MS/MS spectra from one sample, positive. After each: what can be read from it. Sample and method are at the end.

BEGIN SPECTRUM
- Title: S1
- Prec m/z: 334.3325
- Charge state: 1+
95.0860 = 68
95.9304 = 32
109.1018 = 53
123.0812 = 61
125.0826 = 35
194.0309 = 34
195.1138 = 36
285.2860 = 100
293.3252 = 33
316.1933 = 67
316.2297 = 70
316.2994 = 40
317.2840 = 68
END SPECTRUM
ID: Ion formula probably C19H44NO3+. This ion alone may not settle the call. It comes off at 11.2 min.

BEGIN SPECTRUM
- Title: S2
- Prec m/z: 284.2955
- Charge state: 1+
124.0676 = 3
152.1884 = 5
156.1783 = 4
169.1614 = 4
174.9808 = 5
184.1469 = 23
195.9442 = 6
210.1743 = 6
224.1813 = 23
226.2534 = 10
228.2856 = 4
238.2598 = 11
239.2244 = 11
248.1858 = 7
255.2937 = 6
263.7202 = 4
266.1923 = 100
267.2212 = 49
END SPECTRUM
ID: Ion formula probably C18H38NO+. Much of the strong signal is not assigned to this ion. It comes off at 11.4 min.

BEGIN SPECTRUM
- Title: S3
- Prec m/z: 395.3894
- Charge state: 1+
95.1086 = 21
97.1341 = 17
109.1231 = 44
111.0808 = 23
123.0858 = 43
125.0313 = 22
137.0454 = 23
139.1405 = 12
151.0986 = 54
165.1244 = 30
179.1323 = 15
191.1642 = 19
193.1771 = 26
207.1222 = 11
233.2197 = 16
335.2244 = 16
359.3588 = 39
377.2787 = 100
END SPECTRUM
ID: The ion is C26H51O2+. A better scan would help confirm this. Much of the strong signal is not assigned to this ion. It comes off at 11.3 min.

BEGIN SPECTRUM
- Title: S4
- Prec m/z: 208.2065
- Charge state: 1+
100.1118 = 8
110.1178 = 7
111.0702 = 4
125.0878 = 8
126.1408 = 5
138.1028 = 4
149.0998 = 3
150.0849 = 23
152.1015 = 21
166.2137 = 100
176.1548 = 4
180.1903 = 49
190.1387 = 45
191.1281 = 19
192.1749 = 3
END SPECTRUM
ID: Ion formula probably C14H26N+. Much of the strong signal is not assigned to this ion. It comes off at 11.4 min.

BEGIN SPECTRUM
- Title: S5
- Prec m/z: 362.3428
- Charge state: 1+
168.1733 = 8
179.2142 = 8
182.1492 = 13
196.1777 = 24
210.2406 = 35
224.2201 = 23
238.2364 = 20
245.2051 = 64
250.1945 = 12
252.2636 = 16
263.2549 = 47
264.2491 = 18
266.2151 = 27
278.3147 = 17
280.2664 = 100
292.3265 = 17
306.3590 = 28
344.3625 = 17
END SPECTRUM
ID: Ion formula probably C24H44NO+. Much of the strong signal is not assigned to this ion. It comes off at 11.4 min.

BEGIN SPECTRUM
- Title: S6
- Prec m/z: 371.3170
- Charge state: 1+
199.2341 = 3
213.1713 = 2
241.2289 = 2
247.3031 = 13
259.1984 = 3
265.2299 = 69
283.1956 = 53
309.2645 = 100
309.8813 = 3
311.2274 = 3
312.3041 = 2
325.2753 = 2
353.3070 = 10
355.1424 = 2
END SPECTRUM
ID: The ion is C22H43O4+. A better scan would help confirm this. Much of the strong signal is not assigned to this ion. It comes off at 11.3 min.

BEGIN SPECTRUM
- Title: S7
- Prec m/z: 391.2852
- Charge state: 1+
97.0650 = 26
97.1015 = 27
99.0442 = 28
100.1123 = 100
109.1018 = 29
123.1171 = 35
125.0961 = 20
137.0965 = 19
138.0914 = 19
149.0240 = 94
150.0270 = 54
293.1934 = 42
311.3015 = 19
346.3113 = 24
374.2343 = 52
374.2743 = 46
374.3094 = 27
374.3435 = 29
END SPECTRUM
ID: Small ions: 137.0965 C9H13O+, 123.1171 C9H15+, 109.1018 C8H13+, 100.1123 C6H14N+, 97.1015 C7H13+, 97.0650 C6H9O+. It comes off at 11.5 min.

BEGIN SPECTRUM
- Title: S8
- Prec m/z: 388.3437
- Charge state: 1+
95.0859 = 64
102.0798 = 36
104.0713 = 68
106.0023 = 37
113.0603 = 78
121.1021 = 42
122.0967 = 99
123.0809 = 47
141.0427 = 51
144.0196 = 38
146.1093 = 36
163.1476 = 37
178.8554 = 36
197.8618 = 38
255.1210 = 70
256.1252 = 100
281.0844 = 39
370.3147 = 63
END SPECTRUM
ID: Ion formula probably C22H46NO4+. A better scan would help confirm this. It comes off at 11.3 min.

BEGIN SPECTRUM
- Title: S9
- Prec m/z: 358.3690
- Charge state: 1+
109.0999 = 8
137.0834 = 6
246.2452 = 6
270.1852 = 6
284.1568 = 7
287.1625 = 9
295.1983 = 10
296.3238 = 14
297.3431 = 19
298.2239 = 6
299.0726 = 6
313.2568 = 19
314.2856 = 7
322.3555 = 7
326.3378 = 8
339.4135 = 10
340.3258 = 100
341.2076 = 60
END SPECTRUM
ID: Ion formula probably C22H48NO2+. It comes off at 11.6 min.

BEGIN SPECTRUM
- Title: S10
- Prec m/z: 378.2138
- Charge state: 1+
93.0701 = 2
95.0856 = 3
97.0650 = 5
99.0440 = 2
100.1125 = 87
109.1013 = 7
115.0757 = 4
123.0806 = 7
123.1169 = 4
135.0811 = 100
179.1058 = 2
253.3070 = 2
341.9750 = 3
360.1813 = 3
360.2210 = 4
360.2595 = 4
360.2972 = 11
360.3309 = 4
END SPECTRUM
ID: Formula candidates: C17H32NO8+ 0.62. If C17H32NO8+: fragments: 135.0811 C9H11O+, 123.1169 C9H15+, 123.0806 C8H11O+, 115.0757 C6H11O2+, 109.1013 C8H13+, 97.0650 C6H9O+. It comes off at 11.3 min.

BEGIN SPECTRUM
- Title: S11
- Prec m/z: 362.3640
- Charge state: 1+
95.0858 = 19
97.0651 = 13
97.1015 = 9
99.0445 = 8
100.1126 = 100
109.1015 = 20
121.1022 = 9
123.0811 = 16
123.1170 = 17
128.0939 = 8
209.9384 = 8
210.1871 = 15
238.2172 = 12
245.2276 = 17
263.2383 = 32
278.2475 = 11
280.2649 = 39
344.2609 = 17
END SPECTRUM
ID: Ion formula probably C21H48NO3+. This ion alone may not settle the call. It comes off at 11.3 min.
Peak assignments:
- 95.0858: C7H11+
- 97.0651: C6H9O+
- 97.1015: C7H13+
- 100.1126: C6H14N+
- 109.1015: C8H13+
- 121.1022: C9H13+
- 123.1170: C9H15+

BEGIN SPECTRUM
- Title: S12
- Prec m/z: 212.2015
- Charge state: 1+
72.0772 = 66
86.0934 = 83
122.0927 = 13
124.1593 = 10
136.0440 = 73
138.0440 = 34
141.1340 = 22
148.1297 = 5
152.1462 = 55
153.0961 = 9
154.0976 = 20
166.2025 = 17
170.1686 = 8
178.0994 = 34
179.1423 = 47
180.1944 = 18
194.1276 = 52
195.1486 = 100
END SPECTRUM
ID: Ion formula probably C13H26NO+. Much of the strong signal is not assigned to this ion. It comes off at 11.7 min.

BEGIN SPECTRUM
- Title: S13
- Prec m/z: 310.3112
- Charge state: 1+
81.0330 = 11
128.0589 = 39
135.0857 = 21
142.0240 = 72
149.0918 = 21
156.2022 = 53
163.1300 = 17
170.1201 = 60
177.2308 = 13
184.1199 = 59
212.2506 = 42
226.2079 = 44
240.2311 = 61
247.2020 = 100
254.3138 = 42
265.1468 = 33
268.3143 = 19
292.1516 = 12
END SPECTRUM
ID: Ion formula probably C20H40NO+. Much of the strong signal is not assigned to this ion. It comes off at 11.4 min.

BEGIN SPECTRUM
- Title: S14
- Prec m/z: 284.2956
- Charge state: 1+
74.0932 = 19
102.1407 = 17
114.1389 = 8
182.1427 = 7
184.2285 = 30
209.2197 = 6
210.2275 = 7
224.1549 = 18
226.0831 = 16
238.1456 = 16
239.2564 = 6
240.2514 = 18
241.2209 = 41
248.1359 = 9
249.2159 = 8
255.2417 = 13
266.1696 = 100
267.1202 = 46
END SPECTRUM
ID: Ion formula probably C18H38NO+. Much of the strong signal is not assigned to this ion. It comes off at 11.6 min.

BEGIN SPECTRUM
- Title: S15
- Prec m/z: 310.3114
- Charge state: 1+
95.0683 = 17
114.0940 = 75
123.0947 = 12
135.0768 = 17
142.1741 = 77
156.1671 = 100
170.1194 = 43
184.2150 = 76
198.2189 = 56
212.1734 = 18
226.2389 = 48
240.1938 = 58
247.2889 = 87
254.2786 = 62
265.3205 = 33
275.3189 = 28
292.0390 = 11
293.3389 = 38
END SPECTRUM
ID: Ion formula probably C20H40NO+. Much of the strong signal is not assigned to this ion. It comes off at 11.6 min.

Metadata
Species: Homo sapiens
Mass spectrometer: LTQ Orbitrap Velos
Study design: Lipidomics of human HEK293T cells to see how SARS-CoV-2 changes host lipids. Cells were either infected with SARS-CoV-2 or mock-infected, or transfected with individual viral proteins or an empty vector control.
Sample: material: cells; time: 24 h; treatment: SARS-CoV-2 infection (USA-WA1/2020); strain: HEK293T-ACE2
Data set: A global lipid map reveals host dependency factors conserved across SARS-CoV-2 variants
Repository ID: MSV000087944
